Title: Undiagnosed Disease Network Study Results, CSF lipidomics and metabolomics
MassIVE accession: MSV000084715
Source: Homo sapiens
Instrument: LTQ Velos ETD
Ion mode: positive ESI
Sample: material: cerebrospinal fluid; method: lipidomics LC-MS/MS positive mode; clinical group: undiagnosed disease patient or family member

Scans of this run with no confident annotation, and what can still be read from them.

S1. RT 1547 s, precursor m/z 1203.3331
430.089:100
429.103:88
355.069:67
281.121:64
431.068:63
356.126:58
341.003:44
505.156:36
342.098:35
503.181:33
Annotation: Reads as siloxane background ion. This scan alone may not settle the call. (p = 0.93)

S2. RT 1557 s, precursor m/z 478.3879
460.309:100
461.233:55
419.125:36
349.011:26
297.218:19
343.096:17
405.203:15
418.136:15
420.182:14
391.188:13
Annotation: Best ion formula, uncertain: C29H52NO4+. Much of the strong signal is not assigned to this ion.

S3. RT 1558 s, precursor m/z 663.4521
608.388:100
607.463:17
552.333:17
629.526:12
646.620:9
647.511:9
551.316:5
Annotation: The ion is C42H64O4P+. This scan alone may not settle the call. Much of the strong signal is not assigned to this ion.

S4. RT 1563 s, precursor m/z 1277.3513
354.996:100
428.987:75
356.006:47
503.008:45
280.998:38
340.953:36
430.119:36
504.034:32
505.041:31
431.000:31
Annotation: Reads as siloxane background ion. This scan alone may not settle the call. (p = 0.93)

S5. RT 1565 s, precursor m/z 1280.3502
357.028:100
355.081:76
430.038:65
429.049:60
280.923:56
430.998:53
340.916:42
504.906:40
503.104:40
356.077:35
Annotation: Reads as siloxane background ion. This scan alone may not settle the call. (p = 0.93)

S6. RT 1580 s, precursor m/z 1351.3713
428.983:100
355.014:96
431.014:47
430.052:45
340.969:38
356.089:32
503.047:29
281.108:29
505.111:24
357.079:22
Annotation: Reads as siloxane background ion. This scan alone may not settle the call. (p = 0.93)

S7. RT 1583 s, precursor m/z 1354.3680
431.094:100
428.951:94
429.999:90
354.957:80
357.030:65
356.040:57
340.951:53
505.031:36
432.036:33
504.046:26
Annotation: Reads as siloxane background ion. This scan alone may not settle the call. (p = 0.93)

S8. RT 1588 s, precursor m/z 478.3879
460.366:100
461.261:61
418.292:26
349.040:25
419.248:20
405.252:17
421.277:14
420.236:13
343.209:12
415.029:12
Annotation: Best ion formula, uncertain: C29H52NO4+. This scan alone may not settle the call. Much of the strong signal is not assigned to this ion.

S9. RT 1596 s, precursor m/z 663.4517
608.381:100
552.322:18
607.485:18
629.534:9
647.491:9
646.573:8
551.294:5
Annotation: The ion is C42H64O4P+. This scan alone may not settle the call. Much of the strong signal is not assigned to this ion.

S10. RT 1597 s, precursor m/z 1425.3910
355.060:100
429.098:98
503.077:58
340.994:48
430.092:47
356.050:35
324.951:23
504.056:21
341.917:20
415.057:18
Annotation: Reads as siloxane background ion. This scan alone may not settle the call. (p = 0.93)

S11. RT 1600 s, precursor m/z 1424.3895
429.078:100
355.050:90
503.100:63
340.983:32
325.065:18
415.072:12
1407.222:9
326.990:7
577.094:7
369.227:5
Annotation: Reads as siloxane background ion. This scan alone may not settle the call. (p = 0.93)

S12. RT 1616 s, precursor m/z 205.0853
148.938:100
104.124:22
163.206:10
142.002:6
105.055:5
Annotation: Best ion formula, uncertain: C12H13O3+. This scan alone may not settle the call. Much of the strong signal is not assigned to this ion.

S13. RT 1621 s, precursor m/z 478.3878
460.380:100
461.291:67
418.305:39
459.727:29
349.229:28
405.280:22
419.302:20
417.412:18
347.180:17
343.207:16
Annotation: The ion is C29H52NO4+. Much of the strong signal is not assigned to this ion.

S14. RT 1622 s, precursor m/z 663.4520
608.397:100 C38H57O4P+•
552.355:18
607.508:17
629.499:9
647.475:7
646.539:7
551.339:5
Annotation: Likely Tris(2,4-di-tert-butylphenyl)phosphate, CC(C)(C)c1ccc(OP(=O)(Oc2ccc(C(C)(C)C)cc2C(C)(C)C)Oc2ccc(C(C)(C)C)cc2C(C)(C)C)c(C(C)(C)C)c1 (C42H63O4P, [M+H]+). Class: Organic phosphoric acids and derivatives. This scan alone may not settle the call. (p = 0.77).
Possible structures for C42H63O4P [M+H]+ (probability): 0.77 Tris(2,4-di-tert-butylphenyl)phosphate, CC(C)(C)c1ccc(OP(=O)(Oc2ccc(C(C)(C)C)cc2C(C)(C)C)Oc2ccc(C(C)(C)C)cc2C(C)(C)C)c(C(C)(C)C)c1; 0.23 not listed

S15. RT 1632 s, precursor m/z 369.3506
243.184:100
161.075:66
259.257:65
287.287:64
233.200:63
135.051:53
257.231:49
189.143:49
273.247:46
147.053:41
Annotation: The ion is C27H45+. This scan alone may not settle the call. Much of the strong signal is not assigned to this ion.

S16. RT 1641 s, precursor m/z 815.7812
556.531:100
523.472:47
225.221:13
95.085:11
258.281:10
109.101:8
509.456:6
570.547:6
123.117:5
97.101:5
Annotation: Small ions: 123.117 C9H15+, 109.101 C8H13+, 95.085 C7H11+.

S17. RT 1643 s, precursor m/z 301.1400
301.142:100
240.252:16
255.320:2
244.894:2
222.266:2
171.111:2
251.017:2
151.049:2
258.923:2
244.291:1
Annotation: Best ion formula, uncertain: C16H22NaO4+. This scan alone may not settle the call.

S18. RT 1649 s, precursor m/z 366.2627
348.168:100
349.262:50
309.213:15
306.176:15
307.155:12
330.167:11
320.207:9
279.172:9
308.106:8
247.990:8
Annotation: Best ion formula, uncertain: C21H36NO4+. Much of the strong signal is not assigned to this ion.

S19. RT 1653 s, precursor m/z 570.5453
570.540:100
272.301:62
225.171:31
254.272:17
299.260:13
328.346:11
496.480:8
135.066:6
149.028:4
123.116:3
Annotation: Small ions: 135.066 C6H7N4+, 123.116 C9H15+.

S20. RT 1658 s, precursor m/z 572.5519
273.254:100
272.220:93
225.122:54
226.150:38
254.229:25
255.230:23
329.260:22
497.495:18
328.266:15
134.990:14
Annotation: Unassigned.

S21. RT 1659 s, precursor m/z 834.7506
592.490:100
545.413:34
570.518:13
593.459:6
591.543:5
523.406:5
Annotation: Best ion formula, uncertain: C52H100NO6+. This scan alone may not settle the call.

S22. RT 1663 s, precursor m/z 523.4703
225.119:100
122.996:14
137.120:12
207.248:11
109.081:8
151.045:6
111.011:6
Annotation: The ion is C33H63O4+. This scan alone may not settle the call.

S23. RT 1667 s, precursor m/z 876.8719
570.581:100 C36H76NO3+
617.615:50
859.826:11
569.850:7
571.502:5
Annotation: Best ion formula, uncertain: C57H114NO4+. (p = 0.51)

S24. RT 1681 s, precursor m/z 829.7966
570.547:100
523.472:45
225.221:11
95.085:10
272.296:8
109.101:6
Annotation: Small ions: 109.101 C8H13+, 95.085 C7H11+.

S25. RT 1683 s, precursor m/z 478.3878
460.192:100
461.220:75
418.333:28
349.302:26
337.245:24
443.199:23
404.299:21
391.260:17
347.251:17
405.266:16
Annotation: The ion is C29H52NO4+. This scan alone may not settle the call. Much of the strong signal is not assigned to this ion.

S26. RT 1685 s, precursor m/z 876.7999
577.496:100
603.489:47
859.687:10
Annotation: The ion is C55H106NO6+. Much of the strong signal is not assigned to this ion.

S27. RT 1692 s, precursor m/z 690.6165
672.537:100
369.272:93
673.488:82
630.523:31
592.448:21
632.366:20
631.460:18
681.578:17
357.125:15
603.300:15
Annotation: Best ion formula, uncertain: C47H80NO2+. This scan alone may not settle the call. Much of the strong signal is not assigned to this ion.

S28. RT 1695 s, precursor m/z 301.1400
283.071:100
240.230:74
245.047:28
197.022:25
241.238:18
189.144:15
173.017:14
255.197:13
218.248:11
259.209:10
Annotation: The ion is C16H22NaO4+. This ion alone may not settle the call.

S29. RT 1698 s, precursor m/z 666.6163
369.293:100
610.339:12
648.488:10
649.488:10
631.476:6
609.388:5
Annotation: The ion is C45H80NO2+. This scan alone may not settle the call. Much of the strong signal is not assigned to this ion.

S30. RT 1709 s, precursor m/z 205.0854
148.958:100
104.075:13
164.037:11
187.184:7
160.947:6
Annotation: Best ion formula, uncertain: C12H13O3+. This scan alone may not settle the call. Much of the strong signal is not assigned to this ion.
